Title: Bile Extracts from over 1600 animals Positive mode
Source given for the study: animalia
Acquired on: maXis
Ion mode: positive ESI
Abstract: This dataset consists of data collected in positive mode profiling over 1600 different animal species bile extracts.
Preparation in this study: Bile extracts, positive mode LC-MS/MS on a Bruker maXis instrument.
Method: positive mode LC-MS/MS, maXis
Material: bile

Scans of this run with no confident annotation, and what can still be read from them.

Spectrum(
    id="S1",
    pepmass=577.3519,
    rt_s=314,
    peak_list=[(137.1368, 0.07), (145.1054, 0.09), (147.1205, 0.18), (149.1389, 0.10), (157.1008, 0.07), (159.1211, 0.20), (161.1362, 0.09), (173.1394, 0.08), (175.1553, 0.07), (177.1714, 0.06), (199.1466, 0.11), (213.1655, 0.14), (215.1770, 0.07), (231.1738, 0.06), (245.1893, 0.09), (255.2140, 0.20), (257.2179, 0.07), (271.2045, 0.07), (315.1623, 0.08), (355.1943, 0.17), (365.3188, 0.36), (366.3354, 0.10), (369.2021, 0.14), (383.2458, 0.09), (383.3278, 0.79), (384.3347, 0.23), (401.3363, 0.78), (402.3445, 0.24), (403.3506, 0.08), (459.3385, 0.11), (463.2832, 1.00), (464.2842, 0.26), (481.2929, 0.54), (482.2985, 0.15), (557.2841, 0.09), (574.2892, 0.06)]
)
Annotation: Fragments with one fitting formula: 149.1389 C5H17N4O+.

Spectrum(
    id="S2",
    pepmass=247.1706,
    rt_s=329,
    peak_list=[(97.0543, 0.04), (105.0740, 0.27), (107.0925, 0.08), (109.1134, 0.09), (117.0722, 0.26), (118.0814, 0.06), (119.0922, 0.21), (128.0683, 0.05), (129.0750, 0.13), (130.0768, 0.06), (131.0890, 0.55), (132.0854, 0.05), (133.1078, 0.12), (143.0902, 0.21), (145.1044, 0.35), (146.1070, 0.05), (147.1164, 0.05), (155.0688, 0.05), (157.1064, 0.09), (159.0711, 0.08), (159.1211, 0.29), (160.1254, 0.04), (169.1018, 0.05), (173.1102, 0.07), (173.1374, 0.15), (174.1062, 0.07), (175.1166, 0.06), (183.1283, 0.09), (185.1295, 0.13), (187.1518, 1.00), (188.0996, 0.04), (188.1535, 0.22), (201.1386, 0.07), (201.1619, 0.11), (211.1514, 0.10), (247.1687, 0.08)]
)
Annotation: Ranked ion formulas (unconfirmed): C13H27O2S+, score 0.58. If right, neutral C13H26O2S, [M+H]+. If C13H27O2S+: main product ions: 211.1514 C13H23S+, 187.1518 C11H23S+, 159.1211 C9H19S+, 147.1164 C11H15+, 145.1044 C8H17S+, 143.0902 C8H15S+, 131.0890 C7H15S+, 117.0722 C6H13S+, 105.0740 C5H13S+.

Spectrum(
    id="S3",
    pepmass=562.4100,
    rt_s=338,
    peak_list=[(132.1049, 0.07), (133.1037, 0.08), (142.9433, 0.07), (144.1062, 0.16), (145.1048, 0.12), (159.1198, 0.12), (161.1340, 0.09), (167.1247, 0.10), (184.1432, 0.06), (198.1156, 0.38), (199.1440, 0.09), (210.1500, 0.06, "C12H20NO2+"), (213.1234, 0.33), (213.1622, 0.13, "C16H21+"), (227.1810, 0.08, "C17H23+"), (231.1779, 0.06), (238.1813, 0.15, "C14H24NO2+"), (239.1831, 0.08), (253.1954, 0.12, "C19H25+"), (254.1739, 0.25, "C14H24NO3+"), (255.1874, 0.07), (255.2125, 0.08, "C19H27+"), (271.2090, 0.08), (289.2150, 0.06, "C19H29O2+"), (359.2731, 0.07), (377.2751, 0.06), (445.3659, 0.08, "C29H49O3+ (C4H7NO3 lost)"), (462.3792, 0.09, "C25H52NO6+ (C8H4 lost)"), (483.3379, 0.08), (490.3704, 0.12, "C33H48NO2+ (H8O4 lost)"), (508.3764, 1.00, "C33H50NO3+ (3 H2O lost)"), (509.3782, 0.43), (510.3776, 0.07, "C29H52NO6+ (C4H4 lost)"), (526.3873, 0.40, "C33H52NO4+ (2 H2O lost)"), (527.3998, 0.09), (544.4027, 0.06, "C33H54NO5+ (H2O lost)")]
)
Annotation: Best ion formula, uncertain: C33H56NO6+. Likely class: Steroids and steroid derivatives.
Possible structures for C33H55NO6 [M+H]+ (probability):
  CC(CCC(=O)C(C(=O)O)C1(CN)CCCCC1)C1CCC2C3C(O)CC4CC(O)CCC4(C)C3CC(O)C12C (0.07)
  CC(CCC(=O)NCC1(CC(=O)O)CCCCC1)C1CCC2C3C(O)CC4CC(O)CCC4(C)C3CC(O)C12C (0.03)
  not listed (0.90)
